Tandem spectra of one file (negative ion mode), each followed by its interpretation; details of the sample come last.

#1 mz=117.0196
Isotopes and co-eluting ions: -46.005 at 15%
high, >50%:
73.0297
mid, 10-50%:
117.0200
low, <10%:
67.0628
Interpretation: Composition C4H5O4-; not identified further. A better scan would help confirm this. It comes off at 17.3 min. Collision energy 37.
Peak formulas, by exact mass: 117.0200 = C4H5O4- (precursor) | 73.0297 = C3H5O2- (loss of CO2)

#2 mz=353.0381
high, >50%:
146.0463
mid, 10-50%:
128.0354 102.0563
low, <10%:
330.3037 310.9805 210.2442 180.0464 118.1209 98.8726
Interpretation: Candidate ion formulas, none certain: C12H9N4O9-, score 0.32. It comes off at 17.4 min. Collision energy 37.

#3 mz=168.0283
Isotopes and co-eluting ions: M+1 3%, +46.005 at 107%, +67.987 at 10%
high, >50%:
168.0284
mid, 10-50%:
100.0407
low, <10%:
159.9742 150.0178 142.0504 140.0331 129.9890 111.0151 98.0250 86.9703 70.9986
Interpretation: Likely glutamic acid, NC(CCC(=O)O)C(=O)O (C5H9NO4, [M+Na-2H]-). This ion alone may not settle the call. It comes off at 17.4 min. Collision energy 37.
Peak formulas, by exact mass: 168.0284 = C5H7NNaO4- (precursor) | 140.0331 = C4H7NNaO3- (loss of CO) | 100.0407 = C4H6NO2- (loss of CHNaO2)

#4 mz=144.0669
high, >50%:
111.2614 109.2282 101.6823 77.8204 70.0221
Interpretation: Composition C6H10NO3-; not identified further. A better scan would help confirm this. Some main peaks are unassigned, so the spectrum may be mixed. It comes off at 17.4 min. Collision energy 37.

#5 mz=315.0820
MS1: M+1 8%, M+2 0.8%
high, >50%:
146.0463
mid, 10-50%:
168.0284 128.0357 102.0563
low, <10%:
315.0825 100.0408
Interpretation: Unassigned. It comes off at 17.4 min. Collision energy 37.

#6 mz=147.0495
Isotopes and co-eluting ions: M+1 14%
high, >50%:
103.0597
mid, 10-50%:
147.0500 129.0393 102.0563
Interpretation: Composition C5H8NO4-; not identified further. The selected precursor is its M+1 isotope peak. It comes off at 17.4 min. Collision energy 37.

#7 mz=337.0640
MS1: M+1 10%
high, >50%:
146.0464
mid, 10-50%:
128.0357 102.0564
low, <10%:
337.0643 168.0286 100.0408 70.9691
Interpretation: Candidate ion formulas, none certain: C9H13N4O10-, score 0.29. It comes off at 17.4 min. Collision energy 37.

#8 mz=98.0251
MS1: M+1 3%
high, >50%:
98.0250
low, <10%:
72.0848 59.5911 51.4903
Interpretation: Best ion formula, uncertain: C4H4NO2-. Possibly formed in the source. It comes off at 17.5 min. Collision energy 37.

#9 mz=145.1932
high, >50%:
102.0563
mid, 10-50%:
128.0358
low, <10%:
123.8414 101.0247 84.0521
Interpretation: Unassigned. The spectrum may be mixed. It comes off at 17.5 min. Collision energy 37.

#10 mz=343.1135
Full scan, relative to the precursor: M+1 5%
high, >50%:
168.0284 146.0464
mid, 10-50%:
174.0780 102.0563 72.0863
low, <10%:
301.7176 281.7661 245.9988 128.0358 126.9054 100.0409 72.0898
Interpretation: No annotation. It comes off at 17.5 min. Collision energy 37.

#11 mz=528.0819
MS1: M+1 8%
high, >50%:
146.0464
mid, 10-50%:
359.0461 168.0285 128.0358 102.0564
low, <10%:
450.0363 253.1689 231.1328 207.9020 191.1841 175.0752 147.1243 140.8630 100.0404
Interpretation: No confident match or formula. It comes off at 17.5 min. Collision energy 37.

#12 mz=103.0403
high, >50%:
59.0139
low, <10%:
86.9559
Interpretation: Composition C4H7O3-; not identified further. A better scan would help confirm this. The spectrum may be mixed. It comes off at 17.5 min. Collision energy 37.
Peak formulas, by exact mass: 59.0139 = C2H3O2- (loss of C2H4O)

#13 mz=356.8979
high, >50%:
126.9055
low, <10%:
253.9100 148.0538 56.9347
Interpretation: Reads as inorganic or metal-containing ion. It comes off at 17.6 min. Collision energy 37.

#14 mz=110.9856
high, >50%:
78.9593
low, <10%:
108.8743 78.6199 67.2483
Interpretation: Ion CH4O4P-, likely [M-H]- of CH5O4P; structure open. A better scan would help confirm this. It comes off at 17.6 min. Collision energy 37.
Structure candidates for CH5O4P [M-H]-, most likely first: Methyl dihydrogen phosphate, COP(=O)(O)O 26% | (Hydroxymethyl)phosphonic acid, O=P(O)(O)CO 7% | other 67%
Peak formulas, by exact mass: 78.9593 = O3P- (loss of CH4O)

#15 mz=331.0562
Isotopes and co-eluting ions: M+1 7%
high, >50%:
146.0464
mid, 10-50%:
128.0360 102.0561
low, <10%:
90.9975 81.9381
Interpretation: Candidate ion formulas, none certain: C8H16N2O10P-, score 0.47. It comes off at 17.6 min. Collision energy 37.

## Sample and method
Organism: Mus musculus
Acquired on: Thermo Q Exactive Plus Orbitrap
Study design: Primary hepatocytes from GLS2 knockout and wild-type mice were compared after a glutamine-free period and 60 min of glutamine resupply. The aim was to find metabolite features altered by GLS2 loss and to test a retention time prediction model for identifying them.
This injection: time: 60 min after glutamine; treatment: 5 mM glutamine resupply after glutamine-free medium; genotype: wild type; material: primary hepatocytes; chromatography: Other; HILICpak VT50 2D column (150 mm x 2.0 mm, 5 µm particle size, Shodex, Japan)
Dataset: GLS2KO vs WT mouse hepatocytes
Repository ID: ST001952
